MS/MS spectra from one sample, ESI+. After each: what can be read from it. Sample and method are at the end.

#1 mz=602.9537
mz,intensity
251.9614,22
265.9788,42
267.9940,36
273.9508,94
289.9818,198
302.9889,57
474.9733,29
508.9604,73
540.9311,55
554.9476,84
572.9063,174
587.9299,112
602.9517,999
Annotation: Reads as inorganic or metal-containing ion. RT = 891 s

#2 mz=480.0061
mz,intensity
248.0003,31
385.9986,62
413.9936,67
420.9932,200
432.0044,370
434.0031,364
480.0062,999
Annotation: Ranked ion formulas (unconfirmed): C18H10NO15+ (score 0.08, explains 100%). Neutral losses: CH2O2 to 434.0031, CH4S to 432.0044. RT = 605 s

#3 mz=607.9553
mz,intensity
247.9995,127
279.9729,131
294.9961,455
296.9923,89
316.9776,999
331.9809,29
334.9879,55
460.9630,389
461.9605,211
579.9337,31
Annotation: Reads as inorganic or metal-containing ion. RT = 598 s

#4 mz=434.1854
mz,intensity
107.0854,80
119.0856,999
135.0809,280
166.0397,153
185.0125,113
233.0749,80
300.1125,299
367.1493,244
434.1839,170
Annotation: No confident match or formula. RT = 615 s

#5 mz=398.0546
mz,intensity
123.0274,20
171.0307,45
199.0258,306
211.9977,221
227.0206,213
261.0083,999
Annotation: Ranked ion formulas (unconfirmed): C16H16NO9S+ (score 0.66, explains 100%). The first would be C16H15NO9S as [M+H]+. RT = 651 s

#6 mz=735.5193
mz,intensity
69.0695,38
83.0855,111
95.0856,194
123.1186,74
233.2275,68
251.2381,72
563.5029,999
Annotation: C39H76O10P+; most likely C39H75O10P as [M+H]+. No structure assigned. RT = 1034 s.
Peak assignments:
83.0855 = C6H11+
95.0856 = C7H11+
123.1186 = C9H15+
233.2275 = C17H29+
251.2381 = C17H31O+
563.5029 = C36H67O4+

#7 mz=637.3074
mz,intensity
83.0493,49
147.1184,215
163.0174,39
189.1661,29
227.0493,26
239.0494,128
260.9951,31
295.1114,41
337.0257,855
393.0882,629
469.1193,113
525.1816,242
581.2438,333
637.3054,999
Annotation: Ion formula probably C33H51O8P2+. RT = 949 s.
Peak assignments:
83.0493 = C5H7O+
147.1184 = C11H15+
393.0882 = C15H23O8P2+
469.1193 = C21H27O8P2+
525.1816 = C25H35O8P2+
581.2438 = C29H43O8P2+
637.3054 = precursor

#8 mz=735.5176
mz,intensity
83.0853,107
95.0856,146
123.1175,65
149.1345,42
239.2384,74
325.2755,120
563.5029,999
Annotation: C39H76O10P+; most likely C39H75O10P as [M+H]+. No structure assigned. RT = 1065 s.
Peak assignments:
83.0853 = C6H11+
95.0856 = C7H11+
123.1175 = C9H15+
239.2384 = C16H31O+
325.2755 = C20H37O3+
563.5029 = C36H67O4+

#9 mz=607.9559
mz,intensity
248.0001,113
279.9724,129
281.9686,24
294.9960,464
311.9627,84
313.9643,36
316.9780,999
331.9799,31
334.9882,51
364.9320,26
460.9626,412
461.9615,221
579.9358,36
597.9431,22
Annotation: Reads as inorganic or metal-containing ion. RT = 601 s

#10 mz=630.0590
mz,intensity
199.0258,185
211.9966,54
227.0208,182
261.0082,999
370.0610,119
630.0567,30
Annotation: Ranked ion formulas (unconfirmed): C24H24NO15S2+ (score 0.10, explains 100%). RT = 643 s

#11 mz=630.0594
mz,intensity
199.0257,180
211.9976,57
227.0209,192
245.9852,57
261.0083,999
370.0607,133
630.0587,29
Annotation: Ranked ion formulas (unconfirmed): C24H24NO15S2+ (score 0.09, explains 100%). RT = 641 s

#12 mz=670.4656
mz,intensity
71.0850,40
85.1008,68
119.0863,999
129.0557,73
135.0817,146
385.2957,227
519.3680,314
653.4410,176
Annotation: Ion formula probably C40H64NO7+. RT = 1156 s.
Chance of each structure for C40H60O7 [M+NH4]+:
0.11 CCCCCCCCCCCCCCCC(=O)OCC(O)C1OC(c2ccc(C)c(C)c2)OC2COC(c3ccc(C)c(C)c3)OC21 (in silico)
0.03 CCCCCCCCCCCCCCCC(=O)OC(CO)C1OC(c2ccc(C)c(C)c2)OC2COC(c3ccc(C)c(C)c3)OC21 (in silico)
0.86 none of these
Peak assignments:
71.0850 = C5H11+
85.1008 = C6H13+
119.0863 = C9H11+
129.0557 = C6H9O3+
135.0817 = C9H11O+
385.2957 = C22H41O5+
519.3680 = C31H51O6+
653.4410 = C40H61O7+

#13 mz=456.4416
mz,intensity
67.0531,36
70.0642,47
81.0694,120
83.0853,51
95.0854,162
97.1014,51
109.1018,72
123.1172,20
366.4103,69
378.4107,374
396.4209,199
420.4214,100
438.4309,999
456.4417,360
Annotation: Likely the lipid Cer 28:0;O2 (C28H57NO3, [M+H]+). RT = 1157 s.
Peak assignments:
70.0642 = C4H8N+
81.0694 = C6H9+
83.0853 = C6H11+
95.0854 = C7H11+
97.1014 = C7H13+
109.1018 = C8H13+
366.4103 = C25H52N+
378.4107 = C26H52N+
396.4209 = C26H54NO+
420.4214 = C28H54NO+
438.4309 = C28H56NO2+
456.4417 = precursor

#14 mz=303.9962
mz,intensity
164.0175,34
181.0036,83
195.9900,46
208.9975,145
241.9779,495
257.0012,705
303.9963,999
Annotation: Ranked ion formulas (unconfirmed): C10H10NO6S2+ (score 0.13, explains 100%). RT = 665 s

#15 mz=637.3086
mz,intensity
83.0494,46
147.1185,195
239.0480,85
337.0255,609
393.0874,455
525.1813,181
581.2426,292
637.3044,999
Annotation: Tentatively CC(C)(C)c1ccc(OP2(=O)OCC3(CO2)COP(=O)(Oc2ccc(C(C)(C)C)cc2C(C)(C)C)OC3)c(C(C)(C)C)c1 (C33H50O8P2, [M+H]+). RT = 948 s.
Chance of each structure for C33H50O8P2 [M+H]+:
0.64 CC(C)(C)c1ccc(OP2(=O)OCC3(CO2)COP(=O)(Oc2ccc(C(C)(C)C)cc2C(C)(C)C)OC3)c(C(C)(C)C)c1
0.36 none of these
Peak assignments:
83.0494 = C5H7O+
147.1185 = C11H15+
393.0874 = C15H23O8P2+
525.1813 = C25H35O8P2+
581.2426 = C29H43O8P2+
637.3044 = precursor

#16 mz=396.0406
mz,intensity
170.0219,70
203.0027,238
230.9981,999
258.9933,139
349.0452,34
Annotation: Ranked ion formulas (unconfirmed): C13H18NO9S2+ (score 0.09, explains 100%). RT = 671 s

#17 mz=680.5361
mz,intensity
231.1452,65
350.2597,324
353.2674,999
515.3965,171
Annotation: Ranked ion formulas (unconfirmed): C40H75NO5P+ (score 0.09, explains 100%). RT = 887 s

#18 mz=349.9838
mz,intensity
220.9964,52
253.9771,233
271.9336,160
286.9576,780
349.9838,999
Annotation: Reads as inorganic or metal-containing ion. A better scan would help confirm this. RT = 722 s

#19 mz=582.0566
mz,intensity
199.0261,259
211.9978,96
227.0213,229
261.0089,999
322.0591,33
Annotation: Ranked ion formulas (unconfirmed): C19H20NO20+ (score 0.09, explains 100%). RT = 815 s

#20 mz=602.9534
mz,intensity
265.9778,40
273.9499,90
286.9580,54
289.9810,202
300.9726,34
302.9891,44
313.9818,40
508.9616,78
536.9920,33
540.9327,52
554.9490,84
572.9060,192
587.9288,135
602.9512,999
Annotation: Reads as inorganic or metal-containing ion. RT = 894 s

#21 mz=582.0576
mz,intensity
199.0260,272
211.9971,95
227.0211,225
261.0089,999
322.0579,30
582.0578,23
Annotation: Ranked ion formulas (unconfirmed): C19H20NO20+ (score 0.09, explains 100%). RT = 818 s

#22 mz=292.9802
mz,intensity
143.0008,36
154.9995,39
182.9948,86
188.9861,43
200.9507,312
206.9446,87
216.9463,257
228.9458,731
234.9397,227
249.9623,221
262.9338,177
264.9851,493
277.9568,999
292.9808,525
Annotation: Reads as inorganic or metal-containing ion. RT = 641 s

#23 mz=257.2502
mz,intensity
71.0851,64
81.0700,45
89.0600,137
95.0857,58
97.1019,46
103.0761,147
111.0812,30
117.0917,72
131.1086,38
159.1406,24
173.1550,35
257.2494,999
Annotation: Ion formula probably C16H33O2+. May be an in-source fragment. RT = 953 s.
Peak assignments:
71.0851 = C5H11+
81.0700 = C6H9+
95.0857 = C7H11+
97.1019 = C7H13+
103.0761 = C5H11O2+
111.0812 = C7H11O+
117.0917 = C6H13O2+
173.1550 = C10H21O2+
257.2494 = precursor

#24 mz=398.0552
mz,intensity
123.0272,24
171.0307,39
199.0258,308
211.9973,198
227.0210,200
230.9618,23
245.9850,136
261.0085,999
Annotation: Ranked ion formulas (unconfirmed): C16H16NO9S+ (score 0.48, explains 100%). RT = 652 s

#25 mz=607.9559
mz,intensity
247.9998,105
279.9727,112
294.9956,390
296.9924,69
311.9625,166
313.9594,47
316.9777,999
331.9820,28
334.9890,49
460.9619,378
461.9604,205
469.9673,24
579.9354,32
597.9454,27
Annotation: Reads as inorganic or metal-containing ion. RT = 603 s

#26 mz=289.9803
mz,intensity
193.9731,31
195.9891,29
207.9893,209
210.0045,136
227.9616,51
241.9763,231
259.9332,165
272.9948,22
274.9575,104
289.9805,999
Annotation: Reads as inorganic or metal-containing ion. RT = 599 s

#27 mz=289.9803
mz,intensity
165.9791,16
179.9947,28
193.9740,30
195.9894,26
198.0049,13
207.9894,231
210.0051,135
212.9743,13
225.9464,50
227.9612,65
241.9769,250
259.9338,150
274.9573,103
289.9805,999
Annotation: Reads as inorganic or metal-containing ion. RT = 602 s

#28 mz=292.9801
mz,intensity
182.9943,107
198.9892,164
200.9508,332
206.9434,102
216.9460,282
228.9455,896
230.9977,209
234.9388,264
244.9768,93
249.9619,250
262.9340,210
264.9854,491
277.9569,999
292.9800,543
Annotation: Reads as inorganic or metal-containing ion. RT = 642 s

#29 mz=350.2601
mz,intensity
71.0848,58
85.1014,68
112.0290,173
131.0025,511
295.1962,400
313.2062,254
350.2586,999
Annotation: Small ions: 85.1014 C6H13+, 71.0848 C5H11+. RT = 885 s

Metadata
Organism or sample type: Burkholderia cenocepacia
Instrument: impact II
Study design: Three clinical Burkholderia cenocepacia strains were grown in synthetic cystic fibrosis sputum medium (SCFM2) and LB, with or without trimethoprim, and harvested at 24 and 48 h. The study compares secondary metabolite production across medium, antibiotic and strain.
Strain: J2315
Time: 24 h
Extract: ethyl acetate liquid-liquid
Treatment: vehicle (DMSO)
Medium: LB
Study: Burkholderia trimethoprim SCFM2vsLB
